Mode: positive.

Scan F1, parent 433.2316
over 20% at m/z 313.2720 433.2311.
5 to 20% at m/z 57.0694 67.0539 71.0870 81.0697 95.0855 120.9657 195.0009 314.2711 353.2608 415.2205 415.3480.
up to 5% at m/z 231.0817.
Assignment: Tentative composition C19H39NaO7P+.

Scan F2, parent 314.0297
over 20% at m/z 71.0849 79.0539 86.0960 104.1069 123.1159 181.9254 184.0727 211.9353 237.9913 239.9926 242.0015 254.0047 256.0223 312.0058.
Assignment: Small ions: 104.1069 C5H14NO+, 86.0960 C5H12N+, 79.0539 C6H7+, 71.0849 C5H11+. Often a marker: 104.1069 (choline); isomers are possible. No confident formula. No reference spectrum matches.

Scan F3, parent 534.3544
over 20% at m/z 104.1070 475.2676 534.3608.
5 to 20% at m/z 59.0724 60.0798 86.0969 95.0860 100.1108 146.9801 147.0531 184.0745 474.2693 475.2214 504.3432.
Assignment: Mass differences fit CH2O to 504.3432. Small ions: 104.1070 C5H14NO+, 100.1108 C6H14N+, 95.0860 C7H11+, 86.0969 C5H12N+, 60.0798 C3H10N+. Often a marker: 104.1070 (choline); isomers are possible. No confident formula. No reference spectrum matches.

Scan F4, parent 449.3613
over 20% at m/z 43.0550 [C3H7+] 81.0702 [C6H9+] 149.0969 [C10H13O+] 209.1503 235.1702 [C15H23O2+] 245.1481 278.0919 293.2101 [C18H29O3+] 389.3348 395.3261 403.3610 413.3384 [C28H45O2+ loss of 2 H2O] 431.1856 431.3520 [C28H47O3+ loss of H2O].
Assignment: Tentative composition C28H49O4+. Estimated probability 0.60.

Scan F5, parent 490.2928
over 20% at m/z 429.2341 [C20H39NaO6P+ loss of C2H7NO] 447.2449 [C20H41NaO7P+ loss of C2H5N].
5 to 20% at m/z 71.0857 [C5H11+] 85.0266 [C2H6NaO2+] 104.1063 [C5H14NO+] 164.0088 [C2H8NNaO4P+] 181.1150 255.1657 315.2545 [C18H35O4+] 374.3093 416.1274 448.2567 472.3430 490.2891 [C22H46NNaO7P+ (precursor)].
Assignment: Tentative composition C22H46NNaO7P+. Estimated probability 0.64.

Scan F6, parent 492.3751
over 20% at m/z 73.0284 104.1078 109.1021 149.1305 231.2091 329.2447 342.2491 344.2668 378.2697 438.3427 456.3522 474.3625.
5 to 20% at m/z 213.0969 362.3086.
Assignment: Mass differences fit H2O to 474.3625, 2 H2O to 456.3522, 3 H2O to 438.3427. Small ions: 109.1021 C8H13+, 104.1078 C5H14NO+, 73.0284 C3H5O2+. Often a marker: 104.1078 (choline); isomers are possible. No confident formula. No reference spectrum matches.

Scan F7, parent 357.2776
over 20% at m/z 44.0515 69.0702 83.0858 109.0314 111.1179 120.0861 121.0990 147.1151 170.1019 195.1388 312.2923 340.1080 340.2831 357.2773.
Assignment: Small ions: 111.1179 C8H15+, 83.0858 C6H11+, 69.0702 C5H9+. No confident formula. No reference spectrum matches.

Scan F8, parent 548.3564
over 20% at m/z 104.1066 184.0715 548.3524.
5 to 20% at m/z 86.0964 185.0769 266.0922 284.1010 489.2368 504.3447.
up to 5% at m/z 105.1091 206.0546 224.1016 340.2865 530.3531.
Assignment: Small ions: 104.1066 C5H14NO+, 86.0964 C5H12N+. Often a marker: 104.1066 (choline); isomers are possible. No confident formula. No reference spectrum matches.

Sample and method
Species: Homo sapiens
MS platform: 6545 Q-TOF LC/MS
Study: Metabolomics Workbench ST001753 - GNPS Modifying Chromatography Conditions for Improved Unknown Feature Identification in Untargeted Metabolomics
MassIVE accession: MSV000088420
